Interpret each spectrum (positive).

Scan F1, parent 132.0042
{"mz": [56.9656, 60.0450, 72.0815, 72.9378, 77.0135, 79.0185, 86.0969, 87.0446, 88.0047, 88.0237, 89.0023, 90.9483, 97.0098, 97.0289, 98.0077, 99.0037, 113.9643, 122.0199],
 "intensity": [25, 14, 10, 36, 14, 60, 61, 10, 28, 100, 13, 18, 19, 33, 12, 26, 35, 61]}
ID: No confident formula. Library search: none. RT 1.7 min.

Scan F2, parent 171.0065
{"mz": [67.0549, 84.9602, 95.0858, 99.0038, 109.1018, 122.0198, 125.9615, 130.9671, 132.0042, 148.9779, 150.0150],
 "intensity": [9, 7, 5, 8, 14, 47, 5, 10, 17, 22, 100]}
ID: Likely inorganic or metal-containing ion. A better scan would help confirm this. RT 1.6 min.

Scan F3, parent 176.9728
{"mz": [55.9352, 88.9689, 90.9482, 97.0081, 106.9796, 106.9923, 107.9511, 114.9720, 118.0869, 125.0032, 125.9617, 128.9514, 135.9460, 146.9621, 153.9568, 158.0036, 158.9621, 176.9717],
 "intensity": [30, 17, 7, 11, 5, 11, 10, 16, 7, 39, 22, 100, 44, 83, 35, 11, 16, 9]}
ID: Likely inorganic or metal-containing ion. RT 1.5 min.

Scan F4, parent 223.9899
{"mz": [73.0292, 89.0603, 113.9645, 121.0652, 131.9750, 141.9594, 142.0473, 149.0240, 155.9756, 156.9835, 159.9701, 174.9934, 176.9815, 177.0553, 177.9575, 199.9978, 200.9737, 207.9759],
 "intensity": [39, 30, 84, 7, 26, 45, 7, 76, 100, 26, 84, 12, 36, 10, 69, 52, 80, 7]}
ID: Likely inorganic or metal-containing ion. RT 1.9 min.

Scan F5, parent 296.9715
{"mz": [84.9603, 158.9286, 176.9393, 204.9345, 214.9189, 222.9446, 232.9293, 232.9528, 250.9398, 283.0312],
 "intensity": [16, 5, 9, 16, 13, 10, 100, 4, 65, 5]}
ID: Likely inorganic or metal-containing ion. RT 1.7 min.

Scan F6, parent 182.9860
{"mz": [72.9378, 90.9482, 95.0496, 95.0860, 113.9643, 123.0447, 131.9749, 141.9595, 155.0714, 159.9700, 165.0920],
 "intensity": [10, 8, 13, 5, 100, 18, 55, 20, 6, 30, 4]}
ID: Likely inorganic or metal-containing ion. A better scan would help confirm this. RT 1.7 min.

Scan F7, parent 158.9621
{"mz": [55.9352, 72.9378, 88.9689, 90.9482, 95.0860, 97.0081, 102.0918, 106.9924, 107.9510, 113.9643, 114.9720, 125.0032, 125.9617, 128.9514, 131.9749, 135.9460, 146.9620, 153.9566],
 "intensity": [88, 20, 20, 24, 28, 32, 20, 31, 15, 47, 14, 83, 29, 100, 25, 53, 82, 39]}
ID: Likely inorganic or metal-containing ion. RT 1.7 min.

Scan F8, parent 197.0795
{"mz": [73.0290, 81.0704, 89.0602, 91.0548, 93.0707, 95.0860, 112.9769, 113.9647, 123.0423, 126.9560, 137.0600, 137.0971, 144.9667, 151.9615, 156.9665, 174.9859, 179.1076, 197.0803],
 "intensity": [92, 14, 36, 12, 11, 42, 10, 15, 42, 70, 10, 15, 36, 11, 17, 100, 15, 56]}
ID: Tentative composition C8H14NaO4+. Another ion of the same compound would help confirm this. RT 1.8 min.

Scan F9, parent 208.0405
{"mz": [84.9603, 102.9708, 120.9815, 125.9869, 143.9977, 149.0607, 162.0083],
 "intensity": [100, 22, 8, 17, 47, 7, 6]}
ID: Reads as calcium adduct ion (CaC7H10N3O2+). RT 1.8 min.

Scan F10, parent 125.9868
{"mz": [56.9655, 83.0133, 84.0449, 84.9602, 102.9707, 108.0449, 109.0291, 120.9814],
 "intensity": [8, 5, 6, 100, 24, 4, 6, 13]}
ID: Reads as calcium adduct ion (CaC3H4NO2+). RT 2.0 min.

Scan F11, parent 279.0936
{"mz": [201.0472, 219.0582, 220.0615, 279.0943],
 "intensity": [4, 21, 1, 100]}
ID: Tentative composition C18H16OP+. RT 2.3 min.

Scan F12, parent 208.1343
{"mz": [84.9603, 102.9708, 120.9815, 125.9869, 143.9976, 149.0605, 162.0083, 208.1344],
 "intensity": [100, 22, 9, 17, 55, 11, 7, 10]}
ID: Tentative composition C12H18NO2+. Some main peaks are unassigned, so the spectrum may be mixed. RT 1.8 min.

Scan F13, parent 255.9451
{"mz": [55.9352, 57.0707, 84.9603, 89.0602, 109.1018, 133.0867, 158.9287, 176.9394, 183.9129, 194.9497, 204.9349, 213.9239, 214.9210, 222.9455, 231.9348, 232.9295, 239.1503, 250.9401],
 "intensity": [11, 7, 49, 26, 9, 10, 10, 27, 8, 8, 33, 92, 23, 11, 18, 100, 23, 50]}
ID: Likely inorganic or metal-containing ion. RT 1.6 min.

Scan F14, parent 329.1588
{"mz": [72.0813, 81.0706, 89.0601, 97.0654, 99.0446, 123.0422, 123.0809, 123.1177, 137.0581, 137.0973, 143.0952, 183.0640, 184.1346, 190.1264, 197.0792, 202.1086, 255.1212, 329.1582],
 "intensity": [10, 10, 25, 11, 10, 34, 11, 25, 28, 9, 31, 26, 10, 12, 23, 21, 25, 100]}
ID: Fragments with one fitting formula: 137.0973 C9H13O+, 123.1177 C9H15+, 99.0446 C5H7O2+, 97.0654 C6H9O+, 89.0601 C4H9O2+, 81.0706 C6H9+, 72.0813 C4H10N+. Commonly read as 89.0601 (polyethylene glycol unit), though other structures fit. No confident formula. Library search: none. RT 1.9 min.

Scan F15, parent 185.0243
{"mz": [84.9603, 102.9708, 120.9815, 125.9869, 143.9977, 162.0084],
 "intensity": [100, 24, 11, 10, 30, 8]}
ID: Reads as calcium adduct ion (CaC5H9N2O3+). RT 1.8 min.

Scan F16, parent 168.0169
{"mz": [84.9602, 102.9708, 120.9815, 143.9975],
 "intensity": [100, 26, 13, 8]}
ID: Likely inorganic or metal-containing ion. RT 1.5 min.

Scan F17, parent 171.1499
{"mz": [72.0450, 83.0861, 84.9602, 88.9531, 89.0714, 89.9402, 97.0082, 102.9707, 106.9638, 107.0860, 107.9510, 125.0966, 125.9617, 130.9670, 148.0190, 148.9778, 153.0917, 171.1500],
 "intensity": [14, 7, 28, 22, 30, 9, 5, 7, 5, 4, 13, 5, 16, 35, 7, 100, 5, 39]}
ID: Tentative composition C9H19N2O+. Some main peaks are unassigned, so the spectrum may be mixed. RT 1.7 min.

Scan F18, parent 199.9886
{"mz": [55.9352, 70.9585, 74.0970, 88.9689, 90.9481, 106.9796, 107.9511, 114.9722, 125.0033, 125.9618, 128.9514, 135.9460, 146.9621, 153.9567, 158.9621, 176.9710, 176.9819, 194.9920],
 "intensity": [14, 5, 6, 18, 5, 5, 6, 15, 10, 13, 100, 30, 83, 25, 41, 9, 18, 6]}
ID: Likely inorganic or metal-containing ion. RT 1.8 min.

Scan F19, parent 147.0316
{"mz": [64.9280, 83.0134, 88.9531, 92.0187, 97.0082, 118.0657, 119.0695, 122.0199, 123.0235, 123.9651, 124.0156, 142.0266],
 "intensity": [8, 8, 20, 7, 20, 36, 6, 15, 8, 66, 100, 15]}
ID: Fragments with one fitting formula: 83.0134 C4H3O2+. No confident formula. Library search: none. RT 1.8 min.

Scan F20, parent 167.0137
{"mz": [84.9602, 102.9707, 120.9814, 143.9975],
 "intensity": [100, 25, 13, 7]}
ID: Likely inorganic or metal-containing ion. RT 2.0 min.

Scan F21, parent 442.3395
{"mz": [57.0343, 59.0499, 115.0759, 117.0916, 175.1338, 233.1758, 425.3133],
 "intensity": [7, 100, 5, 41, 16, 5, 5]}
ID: Likely PPG (7), CC(O)COC(C)COC(C)COC(C)COC(C)COC(C)COC(C)CO (C21H44O8, [M+NH4]+). Likely class: Organooxygen compounds. RT 2.2 min.
Assigned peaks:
425.3133: C21H45O8+ (loss of NH3)
233.1758: C12H25O4+
175.1338: C9H19O3+
117.0916: C6H13O2+
115.0759: C6H11O2+
59.0499: C3H7O+
57.0343: C3H5O+
Structure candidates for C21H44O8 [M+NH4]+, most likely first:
86% PPG (7), CC(O)COC(C)COC(C)COC(C)COC(C)COC(C)COC(C)CO
3% CC(O)COCC(C)OCC(C)OCC(C)OCC(C)OCC(C)OCC(C)O
11% not listed

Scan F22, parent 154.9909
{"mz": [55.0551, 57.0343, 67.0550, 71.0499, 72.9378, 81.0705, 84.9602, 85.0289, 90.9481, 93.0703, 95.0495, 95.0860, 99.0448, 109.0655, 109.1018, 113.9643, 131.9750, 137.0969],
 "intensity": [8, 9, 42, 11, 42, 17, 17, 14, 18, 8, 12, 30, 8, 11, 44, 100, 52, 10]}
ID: Reads as iron adduct ion (FeC4H7N2O+). RT 1.8 min.

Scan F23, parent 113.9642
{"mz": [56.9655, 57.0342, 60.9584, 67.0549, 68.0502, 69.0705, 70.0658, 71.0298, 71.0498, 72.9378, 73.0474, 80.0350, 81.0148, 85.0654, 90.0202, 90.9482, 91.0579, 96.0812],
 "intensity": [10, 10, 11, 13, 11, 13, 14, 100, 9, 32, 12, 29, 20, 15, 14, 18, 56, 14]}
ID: Reads as iron adduct ion (FeC2H4NO+). A better scan would help confirm this. RT 1.5 min.

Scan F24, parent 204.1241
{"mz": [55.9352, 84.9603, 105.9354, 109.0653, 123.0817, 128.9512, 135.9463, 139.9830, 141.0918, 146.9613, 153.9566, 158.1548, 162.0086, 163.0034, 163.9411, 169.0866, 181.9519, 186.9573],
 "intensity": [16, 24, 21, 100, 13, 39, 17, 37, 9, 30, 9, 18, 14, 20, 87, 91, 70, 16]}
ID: C9H18NO4+; most likely C9H14O4 as [M+NH4]+. No structure assigned. Some main peaks are unassigned, so the spectrum may be mixed. RT 1.6 min.

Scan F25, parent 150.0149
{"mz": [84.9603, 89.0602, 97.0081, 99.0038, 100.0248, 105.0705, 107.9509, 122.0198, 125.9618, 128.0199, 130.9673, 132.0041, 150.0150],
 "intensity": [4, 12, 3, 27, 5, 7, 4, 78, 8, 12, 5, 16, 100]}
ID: Neutral losses: H2O to 132.0041, CO to 122.0198. No confident formula. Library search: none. RT 1.6 min.
